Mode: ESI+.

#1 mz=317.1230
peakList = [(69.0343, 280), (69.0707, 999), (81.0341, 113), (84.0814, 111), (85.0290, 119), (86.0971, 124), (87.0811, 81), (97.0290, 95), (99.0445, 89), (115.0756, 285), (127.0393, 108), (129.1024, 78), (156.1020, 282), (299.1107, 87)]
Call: Low-mass fragments fit 156.1020 C8H14NO2+, 129.1024 C6H13N2O+, 127.0393 C6H7O3+, 115.0756 C6H11O2+, 99.0445 C5H7O2+, 97.0290 C5H5O2+. No formula scored well. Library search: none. Collision energy 27.5.

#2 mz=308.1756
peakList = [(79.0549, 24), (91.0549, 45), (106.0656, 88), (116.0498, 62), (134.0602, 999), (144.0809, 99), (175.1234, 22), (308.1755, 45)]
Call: [M+H]+ of C19H21N3O, probably Evodiamide, CNc1ccccc1C(=O)N(C)CCc1c[nH]c2ccccc12. Confidence 0.74. Collision energy 27.5.
Peak formulas, by exact mass: 91.0549: C7H7+; 106.0656: C7H8N+ (piece *c1ccccc1NC); 116.0498: C8H6N+ (piece *c1c[nH]c2ccccc12); 134.0602: C8H8NO+ (piece *C(=O)c1ccccc1NC); 144.0809: C10H10N+ (piece *CCc1c[nH]c2ccccc12); 308.1755: precursor
Candidates for C19H21N3O [M+H]+, with the chance of each: Evodiamide, CNc1ccccc1C(=O)N(C)CCc1c[nH]c2ccccc12: 74%; other: 26%

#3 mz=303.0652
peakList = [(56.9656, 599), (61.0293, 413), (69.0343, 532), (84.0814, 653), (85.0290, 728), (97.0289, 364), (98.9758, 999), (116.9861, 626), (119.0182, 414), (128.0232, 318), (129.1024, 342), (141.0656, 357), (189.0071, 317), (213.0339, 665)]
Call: Low-mass fragments fit 141.0656 C6H9N2O2+, 129.1024 C6H13N2O+, 97.0289 C5H5O2+, 85.0290 C4H5O2+. No formula scored well. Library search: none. Collision energy 27.5.

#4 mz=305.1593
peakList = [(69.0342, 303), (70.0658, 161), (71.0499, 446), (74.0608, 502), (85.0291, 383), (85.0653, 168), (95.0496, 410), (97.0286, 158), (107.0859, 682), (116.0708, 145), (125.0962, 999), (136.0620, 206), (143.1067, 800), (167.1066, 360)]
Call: Neutral losses: C6H10O5 to 143.1067, C6H12O6 to 125.0962. Low-mass fragments fit 143.1067 C8H15O2+, 125.0962 C8H13O+, 116.0708 C5H10NO2+, 107.0859 C8H11+, 97.0286 C5H5O2+, 95.0496 C6H7O+, 85.0653 C5H9O+. No formula scored well. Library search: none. Collision energy 27.5.

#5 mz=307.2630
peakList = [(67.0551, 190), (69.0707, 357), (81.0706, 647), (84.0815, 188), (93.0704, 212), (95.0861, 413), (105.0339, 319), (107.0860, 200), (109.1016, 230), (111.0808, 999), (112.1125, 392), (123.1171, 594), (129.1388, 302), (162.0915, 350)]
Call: Low-mass fragments fit 129.1388 C7H17N2+, 123.1171 C9H15+, 111.0808 C7H11O+, 109.1016 C8H13+, 107.0860 C8H11+, 95.0861 C7H11+, 93.0704 C7H9+. No formula scored well. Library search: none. Collision energy 27.5.

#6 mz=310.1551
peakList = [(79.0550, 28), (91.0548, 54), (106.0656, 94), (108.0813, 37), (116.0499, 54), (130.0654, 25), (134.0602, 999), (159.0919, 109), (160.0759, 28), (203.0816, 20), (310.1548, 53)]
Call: [M+H]+ of C18H19N3O2; best candidate, uncertain: CNc1ccccc1C(=O)NCCc1c[nH]c2ccc(O)cc12. Confidence 0.57. Collision energy 27.5.
Peak formulas, by exact mass: 91.0548: C7H7+; 106.0656: C7H8N+; 116.0499: C8H6N+; 134.0602: C8H8NO+; 159.0919: C10H11N2+; 310.1548: precursor
Candidates for C18H19N3O2 [M+H]+, with the chance of each: CNc1ccccc1C(=O)NCCc1c[nH]c2ccc(O)cc12: 57%; other: 43%

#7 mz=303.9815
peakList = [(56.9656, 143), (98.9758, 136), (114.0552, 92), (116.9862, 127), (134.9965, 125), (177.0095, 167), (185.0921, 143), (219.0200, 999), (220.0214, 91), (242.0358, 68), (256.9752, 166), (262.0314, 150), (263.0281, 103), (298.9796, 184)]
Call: Reads as metal adduct ion. Confidence 0.52. Collision energy 27.5.

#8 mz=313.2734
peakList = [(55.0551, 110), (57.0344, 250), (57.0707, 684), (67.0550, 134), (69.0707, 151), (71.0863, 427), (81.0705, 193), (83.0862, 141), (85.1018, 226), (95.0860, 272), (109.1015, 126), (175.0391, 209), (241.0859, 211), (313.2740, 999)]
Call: Probably MG 16:0, C19H38O4, as [M+H-H2O]+. Confidence 0.81. Collision energy 27.5.
Peak formulas, by exact mass: 55.0551: C4H7+; 57.0344: C3H5O+; 57.0707: C4H9+; 67.0550: C5H7+; 69.0707: C5H9+; 71.0863: C5H11+; 81.0705: C6H9+; 83.0862: C6H11+; 85.1018: C6H13+; 95.0860: C7H11+; 109.1015: C8H13+; 313.2740: precursor

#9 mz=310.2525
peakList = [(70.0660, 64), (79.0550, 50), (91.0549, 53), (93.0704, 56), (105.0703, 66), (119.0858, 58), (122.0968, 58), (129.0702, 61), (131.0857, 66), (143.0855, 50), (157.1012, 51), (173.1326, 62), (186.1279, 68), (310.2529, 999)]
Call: Best ion formula, uncertain: C22H32N+. Confidence 0.77. Collision energy 27.5.
Peak formulas, by exact mass: 70.0660: C4H8N+; 79.0550: C6H7+; 91.0549: C7H7+; 93.0704: C7H9+; 105.0703: C8H9+; 119.0858: C9H11+; 122.0968: C8H12N+; 129.0702: C10H9+; 131.0857: C10H11+; 143.0855: C11H11+; 157.1012: C12H13+; 173.1326: C13H17+; 186.1279: C13H16N+; 310.2529: precursor

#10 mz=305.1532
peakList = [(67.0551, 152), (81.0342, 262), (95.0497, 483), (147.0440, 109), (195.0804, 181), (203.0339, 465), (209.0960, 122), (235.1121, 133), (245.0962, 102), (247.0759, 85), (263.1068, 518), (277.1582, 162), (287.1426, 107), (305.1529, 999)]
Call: Best ion formula, uncertain: C21H21O2+. Confidence 0.59. Collision energy 27.5.
Peak formulas, by exact mass: 67.0551: C5H7+; 81.0342: C5H5O+; 95.0497: C6H7O+; 147.0440: C9H7O2+; 195.0804: C14H11O+; 209.0960: C15H13O+; 235.1121: C17H15O+; 245.0962: C18H13O+; 247.0759: C17H11O2+; 263.1068: C18H15O2+; 277.1582: C20H21O+; 287.1426: C21H19O+; 305.1529: precursor

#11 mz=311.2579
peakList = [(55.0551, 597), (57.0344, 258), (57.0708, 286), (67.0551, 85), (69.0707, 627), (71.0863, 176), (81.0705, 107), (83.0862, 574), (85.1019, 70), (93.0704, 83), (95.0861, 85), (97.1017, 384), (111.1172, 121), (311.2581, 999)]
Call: A weak lead: MG 16:1, C19H36O4, [M+H-H2O]+. Confidence 0.52. Collision energy 27.5.
Peak formulas, by exact mass: 55.0551: C4H7+; 57.0344: C3H5O+; 57.0708: C4H9+; 67.0551: C5H7+; 69.0707: C5H9+; 71.0863: C5H11+; 81.0705: C6H9+; 83.0862: C6H11+; 85.1019: C6H13+; 93.0704: C7H9+; 95.0861: C7H11+; 97.1017: C7H13+; 111.1172: C8H15+; 311.2581: precursor

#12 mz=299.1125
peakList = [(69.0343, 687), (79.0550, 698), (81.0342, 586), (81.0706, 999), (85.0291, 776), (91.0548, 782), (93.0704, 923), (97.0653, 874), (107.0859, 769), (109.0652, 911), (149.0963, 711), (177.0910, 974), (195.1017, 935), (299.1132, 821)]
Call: Ion C14H19O7+, likely [M+H]+ of C14H18O7; structure open. Confidence 0.84. Collision energy 27.5.
Peak formulas, by exact mass: 69.0343: C4H5O+; 79.0550: C6H7+; 81.0342: C5H5O+; 81.0706: C6H9+; 85.0291: C4H5O2+; 91.0548: C7H7+; 93.0704: C7H9+; 97.0653: C6H9O+; 107.0859: C8H11+; 109.0652: C7H9O+; 149.0963: C10H13O+; 177.0910: C11H13O2+; 195.1017: C11H15O3+; 299.1132: precursor

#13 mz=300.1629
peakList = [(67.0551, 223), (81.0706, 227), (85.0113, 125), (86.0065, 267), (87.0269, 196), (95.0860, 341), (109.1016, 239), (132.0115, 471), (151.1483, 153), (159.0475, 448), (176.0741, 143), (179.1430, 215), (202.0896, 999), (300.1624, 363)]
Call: Ion C15H26NO3S+, likely [M+H]+ of C15H25NO3S; structure open. Confidence 0.79. Collision energy 27.5.
Peak formulas, by exact mass: 67.0551: C5H7+; 81.0706: C6H9+; 85.0113: C4H5S+; 86.0065: C3H4NS+; 87.0269: C4H7S+; 95.0860: C7H11+; 109.1016: C8H13+; 132.0115: C4H6NO2S+; 151.1483: C11H19+; 159.0475: C7H11O2S+; 176.0741: C7H14NO2S+; 179.1430: C12H19O+; 202.0896: C9H16NO2S+; 300.1624: precursor

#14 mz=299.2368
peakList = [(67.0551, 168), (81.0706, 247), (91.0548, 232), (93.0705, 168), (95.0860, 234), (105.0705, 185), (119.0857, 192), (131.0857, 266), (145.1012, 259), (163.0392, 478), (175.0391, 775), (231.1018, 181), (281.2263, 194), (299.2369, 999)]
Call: Composition C21H31O+; not identified further. Confidence 0.93. Collision energy 27.5.
Peak formulas, by exact mass: 67.0551: C5H7+; 81.0706: C6H9+; 91.0548: C7H7+; 93.0705: C7H9+; 95.0860: C7H11+; 105.0705: C8H9+; 119.0857: C9H11+; 131.0857: C10H11+; 145.1012: C11H13+; 281.2263: C21H29+; 299.2369: precursor

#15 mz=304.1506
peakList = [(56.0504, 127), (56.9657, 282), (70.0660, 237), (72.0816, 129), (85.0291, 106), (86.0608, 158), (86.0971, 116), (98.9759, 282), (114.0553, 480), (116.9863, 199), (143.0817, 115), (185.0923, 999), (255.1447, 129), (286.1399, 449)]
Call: Ion C12H22N3O6+, likely [M+H]+ of C12H21N3O6; structure open. Confidence 0.80. Collision energy 27.5.
Peak formulas, by exact mass: 56.0504: C3H6N+; 70.0660: C4H8N+; 72.0816: C4H10N+; 85.0291: C4H5O2+; 86.0608: C4H8NO+; 86.0971: C5H12N+; 114.0553: C5H8NO2+; 143.0817: C6H11N2O2+; 185.0923: C8H13N2O3+; 286.1399: C12H20N3O5+
Candidates for C12H21N3O6 [M+H]+, with the chance of each: Nicotianamine, NC(CCNC(CCN1CCC1C(=O)O)C(=O)O)C(=O)O: 38%; NC(CC(NCCCN1CCC1C(=O)O)C(=O)O)C(=O)O: 4%; other: 58%

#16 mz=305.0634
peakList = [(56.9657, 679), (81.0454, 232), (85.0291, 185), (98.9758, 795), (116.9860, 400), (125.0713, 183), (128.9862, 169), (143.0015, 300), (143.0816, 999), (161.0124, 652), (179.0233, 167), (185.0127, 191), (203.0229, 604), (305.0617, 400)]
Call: Low-mass fragments fit 143.0816 C6H11N2O2+, 125.0713 C6H9N2O+. No formula scored well. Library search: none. Collision energy 27.5.

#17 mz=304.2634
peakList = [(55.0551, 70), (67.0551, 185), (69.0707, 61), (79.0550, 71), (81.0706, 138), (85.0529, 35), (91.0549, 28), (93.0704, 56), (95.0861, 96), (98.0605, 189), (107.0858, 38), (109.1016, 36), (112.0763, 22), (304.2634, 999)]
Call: Best ion formula, uncertain: C20H34NO+. Confidence 0.59. Collision energy 27.5.
Peak formulas, by exact mass: 55.0551: C4H7+; 67.0551: C5H7+; 69.0707: C5H9+; 79.0550: C6H7+; 81.0706: C6H9+; 91.0549: C7H7+; 93.0704: C7H9+; 95.0861: C7H11+; 98.0605: C5H8NO+; 107.0858: C8H11+; 109.1016: C8H13+; 112.0763: C6H10NO+; 304.2634: precursor
Candidates for C20H33NO [M+H]+, with the chance of each: CCC=CCC=CCC=CCCCCCCCC1=NCCO1 (in silico): 12%; other: 88%

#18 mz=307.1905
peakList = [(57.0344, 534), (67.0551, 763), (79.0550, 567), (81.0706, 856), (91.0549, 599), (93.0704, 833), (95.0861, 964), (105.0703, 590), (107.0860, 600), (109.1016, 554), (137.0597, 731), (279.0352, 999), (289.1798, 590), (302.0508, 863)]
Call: Neutral losses: H2O to 289.1798. Low-mass fragments fit 109.1016 C8H13+, 107.0860 C8H11+, 105.0703 C8H9+, 95.0861 C7H11+, 93.0704 C7H9+. No formula scored well. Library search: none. Collision energy 27.5.

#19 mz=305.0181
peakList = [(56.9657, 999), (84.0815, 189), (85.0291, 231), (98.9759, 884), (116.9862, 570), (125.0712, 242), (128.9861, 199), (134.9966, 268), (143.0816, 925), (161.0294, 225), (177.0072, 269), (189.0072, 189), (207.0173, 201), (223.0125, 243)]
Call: Neutral losses: C6H8O6 to 128.9861. Low-mass fragments fit 125.0712 C6H9N2O+. No formula scored well. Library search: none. Collision energy 27.5.

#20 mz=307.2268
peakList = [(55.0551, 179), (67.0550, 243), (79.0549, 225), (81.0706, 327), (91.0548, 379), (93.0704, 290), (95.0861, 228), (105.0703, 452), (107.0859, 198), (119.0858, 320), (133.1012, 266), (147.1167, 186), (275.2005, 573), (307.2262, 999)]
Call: Neutral losses: CH4O to 275.2005. Low-mass fragments fit 147.1167 C11H15+, 133.1012 C10H13+, 119.0858 C9H11+, 107.0859 C8H11+, 105.0703 C8H9+, 95.0861 C7H11+, 93.0704 C7H9+, 91.0548 C7H7+. Commonly read as 91.0548 (benzyl or tropylium), though other structures fit. No formula scored well. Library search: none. Collision energy 27.5.

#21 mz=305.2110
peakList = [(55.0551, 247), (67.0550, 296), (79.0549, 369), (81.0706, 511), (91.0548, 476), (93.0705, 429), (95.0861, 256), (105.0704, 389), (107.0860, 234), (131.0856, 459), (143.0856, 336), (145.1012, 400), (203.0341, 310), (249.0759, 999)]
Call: Composition C19H29O3+; not identified further. Confidence 1.00. Collision energy 27.5.
Peak formulas, by exact mass: 55.0551: C4H7+; 67.0550: C5H7+; 79.0549: C6H7+; 81.0706: C6H9+; 91.0548: C7H7+; 93.0705: C7H9+; 95.0861: C7H11+; 105.0704: C8H9+; 107.0860: C8H11+; 131.0856: C10H11+; 143.0856: C11H11+; 145.1012: C11H13+

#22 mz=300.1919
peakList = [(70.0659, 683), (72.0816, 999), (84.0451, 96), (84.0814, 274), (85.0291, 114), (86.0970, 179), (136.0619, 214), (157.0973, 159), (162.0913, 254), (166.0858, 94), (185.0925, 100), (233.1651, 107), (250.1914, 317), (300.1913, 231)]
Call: Best ion formula, uncertain: C14H26N3O4+. Confidence 0.89. Collision energy 27.5.
Peak formulas, by exact mass: 70.0659: C4H8N+; 72.0816: C4H10N+; 84.0451: C4H6NO+; 84.0814: C5H10N+; 85.0291: C4H5O2+; 86.0970: C5H12N+; 157.0973: C7H13N2O2+; 162.0913: C10H12NO+; 166.0858: C9H12NO2+; 185.0925: C8H13N2O3+; 300.1913: precursor

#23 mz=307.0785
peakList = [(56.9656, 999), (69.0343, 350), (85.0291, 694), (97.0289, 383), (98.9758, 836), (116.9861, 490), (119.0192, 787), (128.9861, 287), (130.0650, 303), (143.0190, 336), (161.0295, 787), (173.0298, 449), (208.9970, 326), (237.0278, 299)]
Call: Reads as calcium adduct ion (CaC7H20N2O7Na+). Confidence 0.51. Collision energy 27.5.

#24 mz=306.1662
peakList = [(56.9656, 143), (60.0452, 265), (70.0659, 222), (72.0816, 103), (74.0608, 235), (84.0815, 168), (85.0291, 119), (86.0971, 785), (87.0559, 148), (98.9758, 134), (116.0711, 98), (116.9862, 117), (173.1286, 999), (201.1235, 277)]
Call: Ion C12H24N3O6+, likely [M+H]+ of C12H23N3O6; structure open. Likely class: Polypeptides. Confidence 0.93. Collision energy 27.5.
Peak formulas, by exact mass: 60.0452: C2H6NO+; 70.0659: C4H8N+; 72.0816: C4H10N+; 74.0608: C3H8NO+; 84.0815: C5H10N+; 85.0291: C4H5O2+; 86.0971: C5H12N+; 87.0559: C3H7N2O+; 116.0711: C5H10NO2+; 173.1286: C8H17N2O2+; 201.1235: C9H17N2O3+
Candidates for C12H23N3O6 [M+H]+, with the chance of each: Ser-Leu-Ser, CC(C)CC(NC(=O)C(N)CO)C(=O)NC(CO)C(=O)O: 16%; Ser-Ile-Ser, CCC(C)C(NC(=O)C(N)CO)C(=O)NC(CO)C(=O)O: 4%; other: 80%

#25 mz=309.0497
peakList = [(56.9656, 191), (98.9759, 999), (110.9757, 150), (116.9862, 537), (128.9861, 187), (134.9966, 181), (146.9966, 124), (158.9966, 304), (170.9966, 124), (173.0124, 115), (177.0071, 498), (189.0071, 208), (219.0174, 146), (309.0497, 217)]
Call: Reads as calcium adduct ion (CaC9H17O9+). Confidence 0.83. Collision energy 27.5.

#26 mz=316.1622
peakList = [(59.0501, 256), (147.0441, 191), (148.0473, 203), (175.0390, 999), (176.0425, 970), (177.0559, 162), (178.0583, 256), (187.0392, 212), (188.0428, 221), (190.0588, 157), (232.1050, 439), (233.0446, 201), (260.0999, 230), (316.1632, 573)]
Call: Reads as calcium adduct ion (CaC14H30NO2S+). Confidence 0.58. Collision energy 27.5.

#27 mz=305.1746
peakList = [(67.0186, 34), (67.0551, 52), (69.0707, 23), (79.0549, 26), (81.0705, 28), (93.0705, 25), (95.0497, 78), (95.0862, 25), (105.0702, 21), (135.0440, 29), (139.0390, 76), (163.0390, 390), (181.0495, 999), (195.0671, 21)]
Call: Ion C18H25O4+, likely [M+H]+ of C18H24O4; structure open. Confidence 0.85. Collision energy 27.5.
Peak formulas, by exact mass: 67.0551: C5H7+; 95.0497: C6H7O+; 139.0390: C7H7O3+; 163.0390: C9H7O3+; 181.0495: C9H9O4+
Candidates for C18H24O4 [M+H]+, with the chance of each: CC(=O)c1c(O)cc(O)c(CC=C(C)CCC=C(C)C)c1O: 11%; CC(=O)c1c(O)cc(O)c2c1OC(C)(CCC=C(C)C)CC2: 9%; other: 80%

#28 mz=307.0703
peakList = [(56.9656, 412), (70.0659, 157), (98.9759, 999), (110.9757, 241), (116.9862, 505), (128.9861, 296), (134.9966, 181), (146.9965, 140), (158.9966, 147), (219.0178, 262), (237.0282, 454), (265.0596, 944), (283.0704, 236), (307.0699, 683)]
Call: Reads as calcium adduct ion (CaC10H19O8+). Confidence 0.82. Collision energy 27.5.

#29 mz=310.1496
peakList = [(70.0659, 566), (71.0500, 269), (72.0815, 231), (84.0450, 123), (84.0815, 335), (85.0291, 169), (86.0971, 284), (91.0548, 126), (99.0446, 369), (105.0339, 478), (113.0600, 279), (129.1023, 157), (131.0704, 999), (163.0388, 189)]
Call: Best ion formula, uncertain: C12H24NO8+. Confidence 0.83. Collision energy 27.5.
Peak formulas, by exact mass: 71.0500: C4H7O+; 85.0291: C4H5O2+; 91.0548: C7H7+; 99.0446: C5H7O2+; 105.0339: C7H5O+; 113.0600: C6H9O2+; 131.0704: C6H11O3+; 163.0388: C9H7O3+

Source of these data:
Source given for the study: Citrus trifoliata
Mass spectrometer: Q Exactive
Title: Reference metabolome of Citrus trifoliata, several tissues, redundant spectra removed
